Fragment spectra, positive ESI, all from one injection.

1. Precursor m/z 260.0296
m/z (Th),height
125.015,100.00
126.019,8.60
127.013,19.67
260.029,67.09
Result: Formula candidates: C14H11ClNS+ (score 0.48, explains 44%); C7H12NNaO6P+ (score 0.08, explains 67%). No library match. Retention 168 s.

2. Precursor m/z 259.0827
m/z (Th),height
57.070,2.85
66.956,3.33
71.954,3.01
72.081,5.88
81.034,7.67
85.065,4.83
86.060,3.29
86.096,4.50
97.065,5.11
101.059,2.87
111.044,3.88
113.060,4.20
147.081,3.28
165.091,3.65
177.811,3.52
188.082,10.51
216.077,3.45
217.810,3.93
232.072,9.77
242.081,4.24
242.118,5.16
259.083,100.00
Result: Tentative composition C12H11N4O3+. Retention 142 s.

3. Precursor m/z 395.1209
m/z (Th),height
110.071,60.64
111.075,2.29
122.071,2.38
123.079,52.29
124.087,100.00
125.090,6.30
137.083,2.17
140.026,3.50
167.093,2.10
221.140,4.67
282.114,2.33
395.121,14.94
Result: Fragments with one fitting formula: 124.087 C6H10N3+, 110.071 C5H8N3+. Often a marker: 110.071 (histidine immonium); isomers are possible. Formula candidates: C17H23N4O3S2+ (score 0.32, explains 89%). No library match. Retention 177 s.

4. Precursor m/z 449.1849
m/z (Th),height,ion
69.034,2.39,
70.065,5.66,C4H8N+
81.045,5.75,C4H5N2+
83.049,3.73,
122.071,100.00,C6H8N3+
123.075,7.93,
123.079,6.92,
129.055,2.22,
139.098,15.58,C6H11N4+
165.076,3.85,
167.093,6.98,C7H11N4O+
169.032,2.69,
174.968,3.10,
209.063,3.35,
215.139,2.72,
233.063,3.05,
236.029,2.61,
251.073,8.17,C13H15O3S+
417.159,37.72,C20H25N4O4S+ loss of CH4O
418.163,9.03,
Result: Tentative composition C21H29N4O5S+. Retention 147 s.

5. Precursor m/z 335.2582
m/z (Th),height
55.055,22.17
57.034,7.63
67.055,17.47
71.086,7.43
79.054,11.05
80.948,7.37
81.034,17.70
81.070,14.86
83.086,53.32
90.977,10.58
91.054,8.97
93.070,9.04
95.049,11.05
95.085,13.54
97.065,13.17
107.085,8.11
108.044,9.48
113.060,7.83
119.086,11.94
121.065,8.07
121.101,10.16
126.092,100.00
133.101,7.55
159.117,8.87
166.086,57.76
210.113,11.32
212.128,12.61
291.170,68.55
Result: Tentative composition C21H35O3+. Some main peaks are unassigned, so the spectrum may be mixed. Retention 218 s.

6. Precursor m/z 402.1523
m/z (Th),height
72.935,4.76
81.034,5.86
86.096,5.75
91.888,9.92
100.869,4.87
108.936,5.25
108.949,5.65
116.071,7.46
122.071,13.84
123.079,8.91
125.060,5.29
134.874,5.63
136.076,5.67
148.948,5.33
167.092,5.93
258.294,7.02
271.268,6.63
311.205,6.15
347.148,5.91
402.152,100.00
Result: Tentative composition C19H25NNaO7+. Another ion of the same compound would help confirm this. Retention 167 s.

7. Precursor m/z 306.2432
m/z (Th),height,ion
58.066,13.48,C3H8N+
67.055,6.12,C5H7+
69.070,5.89,C5H9+
81.070,10.02,C6H9+
86.096,7.90,C5H12N+
89.060,5.65,
90.977,7.24,
91.054,50.49,C7H7+
95.086,7.81,C7H11+
97.065,9.54,C6H9O+
97.101,6.00,C7H13+
99.044,9.78,C5H7O2+
101.060,5.37,C5H9O2+
109.101,11.56,C8H13+
113.060,24.99,C6H9O2+
120.081,13.79,C8H10N+
121.102,6.03,C9H13+
126.092,19.08,C7H12NO+
126.128,7.18,C8H16N+
136.076,12.35,C8H10NO+
138.091,24.71,C8H12NO+
139.112,5.76,C9H15O+
159.065,13.53,
164.071,48.27,C9H10NO2+
182.081,13.88,
214.180,24.44,C12H24NO2+ loss of C7H8
263.175,6.71,
306.243,100.00,precursor
Result: Tentative composition C19H32NO2+. Retention 203 s.

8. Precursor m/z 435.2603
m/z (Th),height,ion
70.065,3.88,
73.028,2.82,
86.097,9.70,C5H12N+
93.070,3.11,
116.071,37.94,C5H10NO2+
141.066,4.14,C6H9N2O2+
151.123,15.52,C9H15N2+
155.071,2.65,
179.118,5.78,C10H15N2O+
207.113,100.00,C11H15N2O2+
208.117,13.53,
229.155,30.69,C11H21N2O3+
250.204,2.74,
251.714,2.83,
265.933,3.03,
292.202,4.48,C16H26N3O2+
419.291,3.51,
Result: Tentative composition C22H35N4O5+. This spectrum alone may not be enough to confirm it. Retention 227 s.

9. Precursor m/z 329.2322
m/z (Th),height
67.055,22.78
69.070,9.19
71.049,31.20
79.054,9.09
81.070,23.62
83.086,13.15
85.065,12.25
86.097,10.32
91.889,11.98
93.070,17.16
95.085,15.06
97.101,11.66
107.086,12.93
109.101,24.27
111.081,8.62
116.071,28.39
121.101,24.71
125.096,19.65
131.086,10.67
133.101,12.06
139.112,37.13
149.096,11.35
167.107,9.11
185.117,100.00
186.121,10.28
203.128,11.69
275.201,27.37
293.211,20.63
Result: Precursor loses 2 H2O to 293.211, 3 H2O to 275.201. Fragments with one fitting formula: 167.107 C10H15O2+, 139.112 C9H15O+, 125.096 C8H13O+, 121.101 C9H13+, 116.071 C5H10NO2+, 111.081 C7H11O+, 109.101 C8H13+, 107.086 C8H11+, 97.101 C7H13+, 95.085 C7H11+, 93.070 C7H9+, 86.097 C5H12N+, 85.065 C5H9O+, 83.086 C6H11+, 81.070 C6H9+, 79.054 C6H7+, 71.049 C4H7O+, 69.070 C5H9+, 67.055 C5H7+. No confident formula. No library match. Retention 189 s.

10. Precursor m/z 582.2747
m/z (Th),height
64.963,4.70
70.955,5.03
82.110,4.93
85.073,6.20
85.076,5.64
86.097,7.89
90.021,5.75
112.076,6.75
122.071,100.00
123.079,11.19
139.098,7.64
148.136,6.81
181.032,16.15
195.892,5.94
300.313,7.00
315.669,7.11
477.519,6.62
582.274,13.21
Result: Fragments with one fitting formula: 122.071 C6H8N3+, 112.076 C6H10NO+, 86.097 C5H12N+, 85.076 C4H9N2+. No confident formula. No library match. Retention 193 s.

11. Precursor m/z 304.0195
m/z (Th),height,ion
90.977,3.23,
113.015,6.04,C6H6Cl+
136.022,100.00,C7H6NS+
137.025,6.55,
141.010,20.62,C7H6ClO+
143.007,2.47,
169.005,34.11,C8H6ClO2+
170.009,2.40,
171.002,5.91,
304.019,57.32,precursor
Result: Tentative composition C15H11ClNO2S+. Retention 164 s.
Structure candidates for C15H11ClNO2S [M]+, most likely first: O=C(O)C(c1ccccc1Cl)[n+]1ccc2sccc2c1 (0.14); other (0.86)

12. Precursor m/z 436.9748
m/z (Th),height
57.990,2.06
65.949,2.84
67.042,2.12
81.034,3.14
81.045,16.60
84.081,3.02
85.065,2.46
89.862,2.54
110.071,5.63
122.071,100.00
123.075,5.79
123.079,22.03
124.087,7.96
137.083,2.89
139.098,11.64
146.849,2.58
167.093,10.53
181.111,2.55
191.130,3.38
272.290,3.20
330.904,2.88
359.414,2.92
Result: Fragments with one fitting formula: 167.093 C7H11N4O+, 139.098 C6H11N4+, 124.087 C6H10N3+, 122.071 C6H8N3+, 110.071 C5H8N3+, 81.045 C4H5N2+. No confident formula. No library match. Retention 147 s.

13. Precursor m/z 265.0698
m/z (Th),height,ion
62.045,3.39,
62.942,3.00,
67.059,2.87,
84.053,3.73,
97.065,4.68,
98.060,3.75,
108.968,3.99,
109.101,4.72,
122.071,100.00,C6H8N3+
123.075,6.48,
128.954,4.68,
131.105,3.56,
136.076,3.75,
144.048,22.06,
149.059,3.39,
163.039,3.71,
183.800,3.24,
196.097,4.49,
205.086,5.65,
218.117,4.06,
220.097,4.36,
223.949,4.45,
229.143,7.84,
234.110,5.77,
265.070,16.02,precursor
Result: Likely lumichrome, Cc1cc2nc3[nH]c(=O)[nH]c(=O)c3nc2cc1C (C12H10N4O2, [M+Na]+). Class: Pteridines and derivatives. Another ion of the same compound would help confirm this. Retention 182 s.

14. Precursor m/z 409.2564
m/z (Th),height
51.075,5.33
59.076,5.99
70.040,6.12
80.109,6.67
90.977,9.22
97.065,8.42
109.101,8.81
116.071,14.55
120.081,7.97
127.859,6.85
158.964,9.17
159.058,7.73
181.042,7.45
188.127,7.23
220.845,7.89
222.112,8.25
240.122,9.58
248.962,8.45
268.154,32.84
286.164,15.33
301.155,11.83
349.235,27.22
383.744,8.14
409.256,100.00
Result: Precursor loses C2H4O2 to 349.235. Fragments with one fitting formula: 120.081 C8H10N+, 116.071 C5H10NO2+, 109.101 C8H13+, 97.065 C6H9O+, 70.040 C2H4N3+. Often a marker: 120.081 (phenylalanine immonium); isomers are possible. No confident formula. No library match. Retention 211 s.

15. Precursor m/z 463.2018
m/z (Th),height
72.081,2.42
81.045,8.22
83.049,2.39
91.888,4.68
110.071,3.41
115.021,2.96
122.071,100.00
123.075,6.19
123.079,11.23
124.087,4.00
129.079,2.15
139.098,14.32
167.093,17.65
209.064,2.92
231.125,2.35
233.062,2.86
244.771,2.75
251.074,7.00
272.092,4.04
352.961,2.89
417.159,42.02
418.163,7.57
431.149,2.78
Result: Fragments with one fitting formula: 167.093 C7H11N4O+, 139.098 C6H11N4+, 122.071 C6H8N3+, 81.045 C4H5N2+. No confident formula. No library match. Retention 159 s.

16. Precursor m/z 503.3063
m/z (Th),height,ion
67.919,5.20,
87.044,8.80,C4H7O2+
89.060,100.00,C4H9O2+ (piece *CCOCCO)
91.889,7.31,
103.990,5.46,
122.071,41.92,
133.086,55.03,C6H13O3+ (piece *CCOCCOCCO)
139.098,6.02,
151.155,5.70,
177.113,12.33,C8H17O4+ (piece *CCOCCOCCOCCO)
188.097,5.81,
191.953,6.09,
261.055,5.81,
315.817,6.85,
404.364,7.07,
Result: Likely undecaethylene glycol, OCCOCCOCCOCCOCCOCCOCCOCCOCCOCCOCCO (C22H46O12, [M+H]+). Class: Organooxygen compounds. Retention 162 s.
Structure candidates for C22H46O12 [M+H]+, most likely first: undecaethylene glycol, OCCOCCOCCOCCOCCOCCOCCOCCOCCOCCOCCO (0.82); other (0.18)

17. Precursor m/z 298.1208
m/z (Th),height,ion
62.060,5.97,C2H8NO+
70.065,5.21,C4H8N+
81.034,4.42,C5H5O+
81.070,11.76,C6H9+
84.081,9.00,C5H10N+
91.888,7.23,
96.081,5.09,C6H10N+
99.044,4.78,C5H7O2+
102.091,30.49,C5H12NO+
111.104,17.86,
112.112,17.18,C7H14N+
122.071,4.05,
123.080,10.42,C8H11O+
123.117,18.42,C9H15+
124.087,6.11,
128.107,6.92,C7H14NO+
130.123,11.58,C7H16NO+
141.010,12.96,C7H6ClO+
150.092,12.77,C9H12NO+
155.081,4.39,
159.065,5.52,
169.005,19.74,C8H6ClO2+
193.139,36.67,
202.108,12.68,
216.123,5.90,
252.115,13.12,C14H19ClNO+ loss of CH2O2
280.109,6.71,C15H19ClNO2+ loss of H2O
298.120,100.00,precursor
Result: Likely formula C15H20ClNO3 ([M+H]+, ion C15H21ClNO3+). This scan alone may not settle the call. Retention 148 s.
Structure candidates for C15H20ClNO3 [M+H]+, most likely first: 4-[4-(4-chlorophenyl)-4-hydroxypiperidin-1-yl]butanoic acid, O=C(O)CCCN1CCC(O)(c2ccc(Cl)cc2)CC1 (0.24); other (0.76)

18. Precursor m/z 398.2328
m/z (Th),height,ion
70.066,16.77,C4H8N+
71.086,10.03,C5H11+
72.081,10.33,C4H10N+
74.097,15.99,C4H12N+
81.034,10.56,C5H5O+
81.045,8.34,
86.097,20.35,C5H12N+
96.044,100.00,C5H6NO+
105.070,10.60,C8H9+
107.086,26.54,C8H11+
111.044,8.39,C6H7O2+
116.071,19.86,C5H10NO2+
122.072,27.54,
123.080,15.32,C8H11O+
129.055,10.15,C6H9O3+
139.098,9.10,
157.101,11.89,C12H13+
167.093,10.76,
183.117,12.94,C14H15+
191.107,8.15,C12H15O2+
197.133,8.61,C15H17+
211.149,11.06,C16H19+
229.123,18.54,C15H17O2+
239.179,35.72,C18H23+
240.183,12.74,
285.185,24.71,C19H25O2+
286.188,9.53,
398.232,99.71,precursor
Result: Tentative composition C24H32NO4+. Retention 163 s.

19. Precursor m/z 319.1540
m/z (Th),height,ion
74.097,2.14,
122.060,10.59,
123.044,4.97,C7H7O2+
136.076,28.69,
137.060,4.06,C8H9O2+
145.065,2.76,
147.081,15.20,C10H11O+
149.060,100.00,C9H9O2+
150.055,18.09,
150.063,9.36,
164.070,5.42,
168.066,4.11,
173.096,33.57,C12H13O+
174.100,3.26,
182.081,8.43,
191.107,10.87,C12H15O2+
255.102,10.30,C16H15O3+ loss of C2H8O2
283.133,5.18,C18H19O3+ loss of 2 H2O
303.171,2.07,
Result: Likely formula C18H22O5 ([M+H]+, ion C18H23O5+). Retention 153 s.

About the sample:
Species: Homo sapiens
Mass spectrometer: Q Exactive
Study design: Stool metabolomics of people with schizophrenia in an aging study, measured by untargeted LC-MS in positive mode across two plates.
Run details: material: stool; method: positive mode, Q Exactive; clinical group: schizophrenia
Data set: Schizophrenia and aging study
